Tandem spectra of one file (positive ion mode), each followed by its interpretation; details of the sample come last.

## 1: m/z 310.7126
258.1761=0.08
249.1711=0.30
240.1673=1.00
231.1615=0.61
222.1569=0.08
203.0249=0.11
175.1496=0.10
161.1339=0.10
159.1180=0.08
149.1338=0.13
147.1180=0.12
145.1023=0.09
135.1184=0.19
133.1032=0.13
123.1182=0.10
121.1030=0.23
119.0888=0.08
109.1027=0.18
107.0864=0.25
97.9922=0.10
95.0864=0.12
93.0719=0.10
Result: By mass alone: 109.1027 C8H13+, 107.0864 C8H11+, 95.0864 C7H11+. RT = 7.5 min

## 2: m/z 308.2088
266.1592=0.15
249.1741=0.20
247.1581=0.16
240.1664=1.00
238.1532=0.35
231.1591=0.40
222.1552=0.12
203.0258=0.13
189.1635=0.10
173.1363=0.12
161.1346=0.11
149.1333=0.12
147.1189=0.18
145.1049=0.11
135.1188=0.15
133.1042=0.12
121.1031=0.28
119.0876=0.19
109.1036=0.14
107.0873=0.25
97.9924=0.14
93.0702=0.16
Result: By mass alone: 149.1333 C11H17+, 107.0873 C8H11+, 93.0702 C7H9+. RT = 7.5 min

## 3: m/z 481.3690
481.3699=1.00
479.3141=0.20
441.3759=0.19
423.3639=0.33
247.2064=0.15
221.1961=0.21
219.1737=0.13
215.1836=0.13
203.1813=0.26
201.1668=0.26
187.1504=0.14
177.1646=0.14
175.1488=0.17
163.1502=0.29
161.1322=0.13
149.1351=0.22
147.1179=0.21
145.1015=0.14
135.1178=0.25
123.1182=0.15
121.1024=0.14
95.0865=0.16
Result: C30H50NaO3+; most likely C30H50O3 as [M+Na]+. No structure assigned. RT = 7.6 min.
Fragment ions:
95.0865: C7H11+
121.1024: C9H13+
123.1182: C9H15+
135.1178: C10H15+
145.1015: C11H13+
147.1179: C11H15+
161.1322: C12H17+
175.1488: C13H19+
177.1646: C13H21+
187.1504: C14H19+
203.1813: C15H23+
247.2064: C17H27O+
441.3759: C30H49O2+ loss of HNaO
481.3699: precursor

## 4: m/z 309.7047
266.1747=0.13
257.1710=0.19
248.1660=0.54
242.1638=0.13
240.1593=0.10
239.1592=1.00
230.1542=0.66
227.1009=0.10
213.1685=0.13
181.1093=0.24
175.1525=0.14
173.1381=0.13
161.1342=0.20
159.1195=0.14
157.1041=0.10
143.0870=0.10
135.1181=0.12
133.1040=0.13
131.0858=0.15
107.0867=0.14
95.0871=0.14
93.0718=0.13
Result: By mass alone: 107.0867 C8H11+, 95.0871 C7H11+. RT = 7.7 min

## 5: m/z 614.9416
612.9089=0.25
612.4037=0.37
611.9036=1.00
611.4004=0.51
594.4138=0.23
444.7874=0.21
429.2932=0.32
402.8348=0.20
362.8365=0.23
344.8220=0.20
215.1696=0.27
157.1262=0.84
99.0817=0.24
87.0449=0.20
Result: By mass alone: 99.0817 C6H11O+, 87.0449 C4H7O2+. RT = 9.7 min

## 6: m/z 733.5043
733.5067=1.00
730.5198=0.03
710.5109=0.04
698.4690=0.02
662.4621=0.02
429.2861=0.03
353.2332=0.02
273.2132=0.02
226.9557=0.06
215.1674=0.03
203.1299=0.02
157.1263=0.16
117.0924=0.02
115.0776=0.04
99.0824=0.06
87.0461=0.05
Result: Mass differences fit H2O + NH3 to 698.4690. By mass alone: 117.0924 C6H13O2+. RT = 10.4 min

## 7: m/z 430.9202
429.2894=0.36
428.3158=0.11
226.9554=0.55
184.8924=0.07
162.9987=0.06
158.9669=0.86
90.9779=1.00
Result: Reads as salt cluster ion (C6H6O12Na7+). RT = 10.9 min

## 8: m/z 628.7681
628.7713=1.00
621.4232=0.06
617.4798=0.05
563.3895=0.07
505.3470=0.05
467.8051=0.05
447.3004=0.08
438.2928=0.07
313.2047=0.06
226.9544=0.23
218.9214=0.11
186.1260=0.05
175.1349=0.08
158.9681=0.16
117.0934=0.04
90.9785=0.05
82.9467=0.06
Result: Likely inorganic or metal-containing ion. This scan alone may not settle the call. RT = 10.9 min

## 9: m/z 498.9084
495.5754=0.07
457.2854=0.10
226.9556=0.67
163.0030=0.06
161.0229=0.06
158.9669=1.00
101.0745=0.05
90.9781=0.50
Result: Reads as salt cluster ion (C7H3O10F6Na6+). RT = 11.0 min

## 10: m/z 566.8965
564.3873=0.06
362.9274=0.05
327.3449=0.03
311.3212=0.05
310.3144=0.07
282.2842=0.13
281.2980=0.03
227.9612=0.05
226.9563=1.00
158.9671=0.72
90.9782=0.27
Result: Likely inorganic or metal-containing ion. RT = 11.1 min

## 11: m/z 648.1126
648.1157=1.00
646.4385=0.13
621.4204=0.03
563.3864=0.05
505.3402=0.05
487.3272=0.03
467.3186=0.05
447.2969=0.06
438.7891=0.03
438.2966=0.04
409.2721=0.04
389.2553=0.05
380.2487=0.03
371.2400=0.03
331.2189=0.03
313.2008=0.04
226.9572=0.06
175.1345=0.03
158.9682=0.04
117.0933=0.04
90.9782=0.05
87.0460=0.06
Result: Likely inorganic or metal-containing ion. This scan alone may not settle the call. RT = 11.3 min

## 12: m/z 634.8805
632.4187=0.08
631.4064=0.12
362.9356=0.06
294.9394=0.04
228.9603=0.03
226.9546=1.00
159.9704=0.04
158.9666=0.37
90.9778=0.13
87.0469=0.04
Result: Likely inorganic or metal-containing ion. RT = 11.4 min

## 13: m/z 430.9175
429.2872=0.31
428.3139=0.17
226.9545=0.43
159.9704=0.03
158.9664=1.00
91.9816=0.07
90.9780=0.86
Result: Reads as salt cluster ion (C6H6O12Na7+). RT = 11.4 min

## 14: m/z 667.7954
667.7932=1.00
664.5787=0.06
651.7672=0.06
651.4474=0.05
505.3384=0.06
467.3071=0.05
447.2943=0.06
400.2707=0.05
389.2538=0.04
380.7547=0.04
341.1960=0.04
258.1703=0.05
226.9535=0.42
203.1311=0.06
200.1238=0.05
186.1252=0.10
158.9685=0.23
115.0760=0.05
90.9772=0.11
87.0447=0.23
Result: Likely inorganic or metal-containing ion. This scan alone may not settle the call. RT = 11.4 min

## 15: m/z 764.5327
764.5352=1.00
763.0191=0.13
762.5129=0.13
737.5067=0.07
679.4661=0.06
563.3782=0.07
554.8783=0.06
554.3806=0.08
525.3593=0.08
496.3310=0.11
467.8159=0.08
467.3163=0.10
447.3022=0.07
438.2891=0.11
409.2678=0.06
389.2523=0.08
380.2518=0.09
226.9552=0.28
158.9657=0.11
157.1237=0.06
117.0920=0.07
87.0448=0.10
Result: By mass alone: 157.1237 C9H17O2+, 87.0448 C4H7O2+. RT = 11.5 min

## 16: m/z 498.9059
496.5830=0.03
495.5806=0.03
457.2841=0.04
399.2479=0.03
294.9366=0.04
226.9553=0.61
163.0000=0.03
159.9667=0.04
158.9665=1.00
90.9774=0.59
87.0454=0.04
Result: Reads as salt cluster ion (C7H3O10F6Na6+). RT = 11.5 min

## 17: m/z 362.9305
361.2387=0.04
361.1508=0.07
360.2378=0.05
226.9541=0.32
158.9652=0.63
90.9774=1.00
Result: Reads as salt cluster ion (C2H9O10SNa6+). RT = 11.5 min

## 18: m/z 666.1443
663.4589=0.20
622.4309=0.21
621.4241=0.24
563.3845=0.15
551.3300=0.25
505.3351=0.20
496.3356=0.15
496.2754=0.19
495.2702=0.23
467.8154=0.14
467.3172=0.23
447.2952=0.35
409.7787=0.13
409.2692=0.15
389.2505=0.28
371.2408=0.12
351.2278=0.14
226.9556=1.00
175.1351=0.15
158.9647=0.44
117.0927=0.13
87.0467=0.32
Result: By mass alone: 117.0927 C6H13O2+. RT = 11.6 min

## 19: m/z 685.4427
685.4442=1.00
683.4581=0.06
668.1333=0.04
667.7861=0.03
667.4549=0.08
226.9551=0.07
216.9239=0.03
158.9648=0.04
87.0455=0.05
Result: Ion formula probably C42H63NaO4P+. This ion alone may not settle the call. RT = 11.6 min

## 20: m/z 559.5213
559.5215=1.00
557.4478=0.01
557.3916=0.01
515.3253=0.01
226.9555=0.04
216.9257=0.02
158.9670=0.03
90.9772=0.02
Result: Composition C34H68N2NaO2+; not identified further. This ion alone may not settle the call. RT = 11.6 min

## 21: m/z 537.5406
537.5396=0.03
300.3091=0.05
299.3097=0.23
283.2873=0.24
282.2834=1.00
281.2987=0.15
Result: Composition C34H69N2O2+; not identified further. This scan alone may not settle the call. Much of the strong signal is not assigned to this ion. RT = 11.7 min

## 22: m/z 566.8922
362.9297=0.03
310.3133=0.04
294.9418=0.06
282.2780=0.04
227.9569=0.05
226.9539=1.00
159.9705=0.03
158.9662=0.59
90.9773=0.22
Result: Likely inorganic or metal-containing ion. RT = 11.8 min

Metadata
Sample origin: Mus musculus
MS platform: maXis
Preparation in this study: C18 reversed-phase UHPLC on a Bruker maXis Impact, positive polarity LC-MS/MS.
Study design: Mouse samples analysed by C18 reversed-phase LC-MS/MS in 96-well plate format as part of a SEED project.
Method: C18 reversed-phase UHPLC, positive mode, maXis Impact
Dataset: SEED - select analysis files
